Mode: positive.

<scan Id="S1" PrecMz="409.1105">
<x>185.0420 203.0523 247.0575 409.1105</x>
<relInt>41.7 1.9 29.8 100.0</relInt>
<assignment>"C6H10NaO5+" "C6H12NaO6+" "C11H12NaO5+" "precursor"</assignment>
</scan>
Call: [M+Na]+ of C17H22O10; a weak lead is Sinapoylhexoside, COc1cc(C=CC(=O)OC2OC(CO)C(O)C(O)C2O)cc(OC)c1O or something close to it. (p = 0.64). Observed at 234 s.
Possible structures for C17H22O10 [M+Na]+ (probability): 13% Sinapoylhexoside, COc1cc(C=CC(=O)OC2OC(CO)C(O)C(O)C2O)cc(OC)c1O; 7% Sinapic acid O-glucoside, COc1cc(C=CC(=O)O)cc(OC)c1OC1OC(CO)C(O)C(O)C1O; 80% other

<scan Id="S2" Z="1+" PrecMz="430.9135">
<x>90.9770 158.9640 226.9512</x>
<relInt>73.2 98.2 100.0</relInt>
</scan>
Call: Reads as inorganic or metal-containing ion. (p = 0.80). Observed at 109 s.

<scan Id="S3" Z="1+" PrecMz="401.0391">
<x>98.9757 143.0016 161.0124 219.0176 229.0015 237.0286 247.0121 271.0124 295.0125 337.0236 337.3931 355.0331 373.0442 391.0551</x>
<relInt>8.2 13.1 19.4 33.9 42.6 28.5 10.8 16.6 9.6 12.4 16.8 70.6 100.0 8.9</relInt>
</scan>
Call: Reads as metal adduct ion. (p = 0.72). Observed at 170 s.

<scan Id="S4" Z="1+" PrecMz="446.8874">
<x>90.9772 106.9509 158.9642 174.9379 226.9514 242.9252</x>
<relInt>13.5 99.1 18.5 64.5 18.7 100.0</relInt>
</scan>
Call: Reads as inorganic or metal-containing ion. (p = 0.80). Observed at 109 s.

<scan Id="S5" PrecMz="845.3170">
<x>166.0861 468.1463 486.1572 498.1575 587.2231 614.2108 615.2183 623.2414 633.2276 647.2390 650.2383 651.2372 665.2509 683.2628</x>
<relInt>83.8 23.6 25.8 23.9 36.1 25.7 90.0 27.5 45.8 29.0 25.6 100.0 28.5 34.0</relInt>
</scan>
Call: Losses from the precursor: C6H10O5 to 683.2628. No formula scored well. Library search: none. Observed at 274 s.

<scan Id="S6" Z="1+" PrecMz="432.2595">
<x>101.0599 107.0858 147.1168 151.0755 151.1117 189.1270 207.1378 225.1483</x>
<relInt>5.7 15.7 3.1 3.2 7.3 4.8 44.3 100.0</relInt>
<assignment>"C5H9O2+" "C8H11+" "" "" "C10H15O+" "C13H17O+" "C13H19O2+" "C13H21O3+"</assignment>
</scan>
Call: Ion formula probably C21H38NO8+. (p = 0.85). Observed at 267 s.

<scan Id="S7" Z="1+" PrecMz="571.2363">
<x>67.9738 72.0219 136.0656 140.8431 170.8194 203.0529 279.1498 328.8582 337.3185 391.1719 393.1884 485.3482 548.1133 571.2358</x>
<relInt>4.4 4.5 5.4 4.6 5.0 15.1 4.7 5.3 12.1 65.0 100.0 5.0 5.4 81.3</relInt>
<assignment>"" "" "" "" "" "C6H12NaO6+" "" "" "" "C19H28NaO7+" "C19H30NaO7+" "" "" "precursor"</assignment>
</scan>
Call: Likely formula C25H40O13 ([M+Na]+, ion C25H40NaO13+). This ion alone may not settle the call. (p = 0.82). Observed at 212 s.

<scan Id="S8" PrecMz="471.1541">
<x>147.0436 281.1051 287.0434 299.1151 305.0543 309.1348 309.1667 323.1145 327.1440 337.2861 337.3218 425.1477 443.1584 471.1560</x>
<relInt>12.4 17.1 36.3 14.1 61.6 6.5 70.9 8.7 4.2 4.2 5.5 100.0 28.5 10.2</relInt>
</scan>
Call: Losses from the precursor: CO to 443.1584, CH2O2 to 425.1477. Formula candidates: C19H27N4O8S+, score 0.12. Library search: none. Observed at 266 s.

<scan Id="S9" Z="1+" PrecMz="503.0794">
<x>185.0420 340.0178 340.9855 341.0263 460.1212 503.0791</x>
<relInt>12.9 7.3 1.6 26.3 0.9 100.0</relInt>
<assignment>"C6H10NaO5+" "C15H9NaO8+•" "" "C15H10NaO8+" "" "precursor"</assignment>
</scan>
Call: [M+Na]+ of C21H20O13; a weak lead is Myricetin-3-O-galactoside, O=c1c(OC2OC(CO)C(O)C(O)C2O)c(-c2cc(O)c(O)c(O)c2)oc2cc(O)cc(O)c12 or something close to it. Likely class: Flavonoids. (p = 0.64). Observed at 257 s.
Possible structures for C21H20O13 [M+Na]+ (probability): 64% Myricetin-3-O-galactoside, O=c1c(OC2OC(CO)C(O)C(O)C2O)c(-c2cc(O)c(O)c(O)c2)oc2cc(O)cc(O)c12; 36% other

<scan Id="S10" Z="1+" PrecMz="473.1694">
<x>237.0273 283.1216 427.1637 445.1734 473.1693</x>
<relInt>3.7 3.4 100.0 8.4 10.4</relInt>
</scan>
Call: Losses from the precursor: CH2O2 to 427.1637. Formula candidates: C19H29N4O8S+, score 0.10. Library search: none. Observed at 264 s.

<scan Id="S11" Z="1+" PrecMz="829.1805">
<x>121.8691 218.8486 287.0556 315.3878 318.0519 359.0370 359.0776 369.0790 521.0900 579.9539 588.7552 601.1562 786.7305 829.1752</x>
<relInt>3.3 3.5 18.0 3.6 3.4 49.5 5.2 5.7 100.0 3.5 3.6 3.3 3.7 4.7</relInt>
<assignment>"" "" "C15H11O6+" "" "" "C15H12NaO9+" "C18H15O8+" "C14H18NaO10+" "C21H22NaO14+" "" "" "" "" "precursor"</assignment>
</scan>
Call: Likely formula C36H38O21 ([M+Na]+, ion C36H38NaO21+). This ion alone may not settle the call. (p = 0.86). Observed at 260 s.

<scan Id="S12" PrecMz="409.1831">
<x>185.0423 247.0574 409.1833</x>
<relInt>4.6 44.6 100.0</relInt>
<assignment>"C6H10NaO5+" "C11H12NaO5+" "precursor"</assignment>
</scan>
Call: Ion formula probably C19H30NaO8+. (p = 0.68). Observed at 239 s.

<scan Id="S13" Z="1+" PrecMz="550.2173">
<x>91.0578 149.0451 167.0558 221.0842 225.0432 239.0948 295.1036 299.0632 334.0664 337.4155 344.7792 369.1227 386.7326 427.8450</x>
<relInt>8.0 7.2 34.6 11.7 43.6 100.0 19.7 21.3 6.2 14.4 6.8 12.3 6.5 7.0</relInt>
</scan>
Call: Reads as siloxane background ion. (p = 0.95). Observed at 141 s.

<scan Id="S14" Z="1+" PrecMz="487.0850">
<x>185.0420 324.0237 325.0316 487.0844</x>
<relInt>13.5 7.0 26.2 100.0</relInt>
<assignment>"C6H10NaO5+" "C15H9NaO7+•" "C15H10NaO7+" "precursor"</assignment>
</scan>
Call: [M+Na]+ of C21H20O12; a weak lead is Hyperoside, O=c1c(OC2OC(CO)C(O)C(O)C2O)c(-c2ccc(O)c(O)c2)oc2cc(O)cc(O)c12 or something close to it. Likely class: Flavonoids. (p = 0.65). Observed at 273 s.
Possible structures for C21H20O12 [M+Na]+ (probability): 65% Hyperoside, O=c1c(OC2OC(CO)C(O)C(O)C2O)c(-c2ccc(O)c(O)c2)oc2cc(O)cc(O)c12; 8% Isoquercitroside, O=c1c(OC2OC(C(O)CO)C(O)C2O)c(-c2ccc(O)c(O)c2)oc2cc(O)cc(O)c12; 27% other

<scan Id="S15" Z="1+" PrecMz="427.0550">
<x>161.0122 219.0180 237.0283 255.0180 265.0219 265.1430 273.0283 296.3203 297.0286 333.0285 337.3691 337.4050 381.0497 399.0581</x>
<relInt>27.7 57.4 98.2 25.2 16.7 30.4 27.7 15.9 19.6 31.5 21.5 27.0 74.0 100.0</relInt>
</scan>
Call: Reads as metal adduct ion. (p = 0.55). Observed at 202 s.

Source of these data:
Species: Monolena
MS platform: Orbitrap Fusion
Setting: botanical garden, adult live plants
Material: leaf
Project: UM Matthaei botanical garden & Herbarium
